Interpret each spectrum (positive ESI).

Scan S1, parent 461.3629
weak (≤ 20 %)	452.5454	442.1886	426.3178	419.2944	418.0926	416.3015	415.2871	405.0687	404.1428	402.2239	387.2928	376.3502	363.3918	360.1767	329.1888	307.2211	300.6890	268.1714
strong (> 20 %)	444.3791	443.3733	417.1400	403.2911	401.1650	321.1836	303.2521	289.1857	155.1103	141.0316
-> Tentative composition C29H49O4+. This scan alone may not settle the call. Retention 4762 s.

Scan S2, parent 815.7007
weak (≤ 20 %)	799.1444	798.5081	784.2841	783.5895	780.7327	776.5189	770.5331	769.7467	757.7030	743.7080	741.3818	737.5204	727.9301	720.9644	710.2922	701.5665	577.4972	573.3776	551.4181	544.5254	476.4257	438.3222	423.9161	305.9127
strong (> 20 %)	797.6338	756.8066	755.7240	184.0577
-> Tentative composition C47H96N2O6P+. Retention 4781 s.

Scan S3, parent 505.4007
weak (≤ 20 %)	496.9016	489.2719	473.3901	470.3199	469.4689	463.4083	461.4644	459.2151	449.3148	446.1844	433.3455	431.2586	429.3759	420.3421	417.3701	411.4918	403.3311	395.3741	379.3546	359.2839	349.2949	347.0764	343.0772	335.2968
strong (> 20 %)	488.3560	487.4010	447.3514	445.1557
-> Tentative composition C30H53N2O4+. This scan alone may not settle the call. Much of the strong signal is not assigned to this ion. Retention 4801 s.

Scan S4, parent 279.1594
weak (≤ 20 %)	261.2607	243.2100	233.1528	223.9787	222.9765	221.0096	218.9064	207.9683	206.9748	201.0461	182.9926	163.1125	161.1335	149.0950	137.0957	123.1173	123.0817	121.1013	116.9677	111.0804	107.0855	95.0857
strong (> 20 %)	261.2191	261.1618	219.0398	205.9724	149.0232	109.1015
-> Likely formula C16H22O4 ([M+H]+, ion C16H23O4+). Retention 4786 s.

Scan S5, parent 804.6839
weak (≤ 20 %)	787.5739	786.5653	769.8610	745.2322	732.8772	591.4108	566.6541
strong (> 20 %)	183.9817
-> Tentative composition C46H95NO7P+. This scan alone may not settle the call. Much of the strong signal is not assigned to this ion. Retention 4785 s.

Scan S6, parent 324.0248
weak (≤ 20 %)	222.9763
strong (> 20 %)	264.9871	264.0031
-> Mass differences fit C2H4O2 to 264.0031. Candidate ion formulas, none certain: C11H12NNaO7P+ (100% of fragment height); C6H16NO10P2+ (100% of fragment height). Retention 4817 s.

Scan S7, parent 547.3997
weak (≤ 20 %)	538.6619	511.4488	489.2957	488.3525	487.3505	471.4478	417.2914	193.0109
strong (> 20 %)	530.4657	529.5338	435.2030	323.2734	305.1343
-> Tentative composition C33H55O6+. Much of the strong signal is not assigned to this ion. Retention 4811 s.

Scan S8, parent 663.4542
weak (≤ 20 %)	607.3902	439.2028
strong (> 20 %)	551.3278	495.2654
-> Likely Tris(2,4-di-tert-butylphenyl)phosphate, CC(C)(C)c1ccc(OP(=O)(Oc2ccc(C(C)(C)C)cc2C(C)(C)C)Oc2ccc(C(C)(C)C)cc2C(C)(C)C)c(C(C)(C)C)c1 (C42H63O4P, [M+H]+). Likely class: Organic phosphoric acids and derivatives. (p = 0.80). Retention 4799 s.
Peaks: m/z 439.2028 C26H32O4P+; m/z 495.2654 C30H40O4P+; m/z 551.3278 C34H48O4P+; m/z 607.3902 C38H56O4P+ loss of C4H8
Candidates for C42H63O4P [M+H]+, with the chance of each: Tris(2,4-di-tert-butylphenyl)phosphate, CC(C)(C)c1ccc(OP(=O)(Oc2ccc(C(C)(C)C)cc2C(C)(C)C)Oc2ccc(C(C)(C)C)cc2C(C)(C)C)c(C(C)(C)C)c1 (0.80); tris(3,5-ditert-butylphenyl) phosphate, CC(C)(C)c1cc(OP(=O)(Oc2cc(C(C)(C)C)cc(C(C)(C)C)c2)Oc2cc(C(C)(C)C)cc(C(C)(C)C)c2)cc(C(C)(C)C)c1 (0.04); other (0.16)

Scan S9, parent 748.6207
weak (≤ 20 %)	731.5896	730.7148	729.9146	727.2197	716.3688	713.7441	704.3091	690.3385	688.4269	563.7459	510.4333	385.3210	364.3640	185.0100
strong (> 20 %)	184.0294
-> Tentative composition C42H87NO7P+. This scan alone may not settle the call. Retention 4779 s.

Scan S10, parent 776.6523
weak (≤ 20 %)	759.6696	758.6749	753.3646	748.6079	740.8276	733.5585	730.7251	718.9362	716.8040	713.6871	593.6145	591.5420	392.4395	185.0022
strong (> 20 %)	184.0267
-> Tentative composition C44H91NO7P+. This scan alone may not settle the call. Retention 4789 s.

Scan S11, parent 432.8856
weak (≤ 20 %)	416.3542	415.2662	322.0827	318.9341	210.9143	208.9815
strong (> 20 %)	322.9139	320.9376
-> Likely inorganic or metal-containing ion. This scan alone may not settle the call. (p = 0.77). Retention 4796 s.

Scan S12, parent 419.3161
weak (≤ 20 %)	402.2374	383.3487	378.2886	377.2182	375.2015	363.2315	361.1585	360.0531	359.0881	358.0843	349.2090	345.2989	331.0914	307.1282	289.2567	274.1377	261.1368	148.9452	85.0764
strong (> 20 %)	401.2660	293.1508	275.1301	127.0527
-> Tentative composition C26H43O4+. This scan alone may not settle the call. Much of the strong signal is not assigned to this ion. Retention 4824 s.

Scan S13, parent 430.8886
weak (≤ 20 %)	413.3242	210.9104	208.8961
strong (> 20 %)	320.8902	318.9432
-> Likely inorganic or metal-containing ion. (p = 0.80). Retention 4794 s.

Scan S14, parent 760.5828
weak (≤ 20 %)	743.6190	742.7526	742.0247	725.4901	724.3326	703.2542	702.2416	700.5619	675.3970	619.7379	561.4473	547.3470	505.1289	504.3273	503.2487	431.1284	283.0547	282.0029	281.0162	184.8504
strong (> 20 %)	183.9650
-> Tentatively the lipid PC 34:1 (C42H82NO8P, [M+H]+). (p = 0.56). Retention 4798 s.
Peaks: m/z 183.9650 C2H3NO7P+; m/z 700.5619 C40H79NO6P+ loss of C2H4O2

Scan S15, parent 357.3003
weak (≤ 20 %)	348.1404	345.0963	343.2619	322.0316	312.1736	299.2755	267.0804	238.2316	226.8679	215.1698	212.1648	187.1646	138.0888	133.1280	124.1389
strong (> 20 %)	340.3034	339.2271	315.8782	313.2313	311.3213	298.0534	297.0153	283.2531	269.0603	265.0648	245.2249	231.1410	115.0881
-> Tentative composition C21H41O4+. Retention 4786 s.

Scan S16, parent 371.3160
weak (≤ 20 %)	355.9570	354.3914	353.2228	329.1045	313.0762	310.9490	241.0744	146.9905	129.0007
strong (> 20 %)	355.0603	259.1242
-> Ion formula C22H43O4+; adduct and structure open. This scan alone may not settle the call. Much of the strong signal is not assigned to this ion. Retention 4772 s.

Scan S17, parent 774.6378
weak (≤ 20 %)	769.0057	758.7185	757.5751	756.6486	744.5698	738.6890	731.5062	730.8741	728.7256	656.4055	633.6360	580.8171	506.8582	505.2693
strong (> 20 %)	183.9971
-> Tentative composition C44H89NO7P+. This scan alone may not settle the call. Much of the strong signal is not assigned to this ion. Retention 4810 s.

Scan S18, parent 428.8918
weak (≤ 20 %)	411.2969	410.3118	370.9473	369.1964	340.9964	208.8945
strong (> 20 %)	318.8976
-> Likely inorganic or metal-containing ion. This scan alone may not settle the call. (p = 0.78). Retention 4804 s.

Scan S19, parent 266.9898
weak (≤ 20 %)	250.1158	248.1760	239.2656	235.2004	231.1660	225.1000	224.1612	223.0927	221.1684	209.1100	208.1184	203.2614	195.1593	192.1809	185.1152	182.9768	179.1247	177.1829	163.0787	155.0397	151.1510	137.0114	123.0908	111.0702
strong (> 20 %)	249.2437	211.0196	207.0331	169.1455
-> Likely inorganic or metal-containing ion. This scan alone may not settle the call. (p = 0.78). Retention 4792 s.

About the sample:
Sample origin: Homo sapiens
Mass spectrometer: LTQ Orbitrap Velos
Material: cultured lung cells, lipid extract
Time: 7 h
Strain: Calu-3
Method: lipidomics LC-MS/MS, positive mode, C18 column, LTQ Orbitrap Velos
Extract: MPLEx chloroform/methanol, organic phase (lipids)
Treatment: mock infection
Study: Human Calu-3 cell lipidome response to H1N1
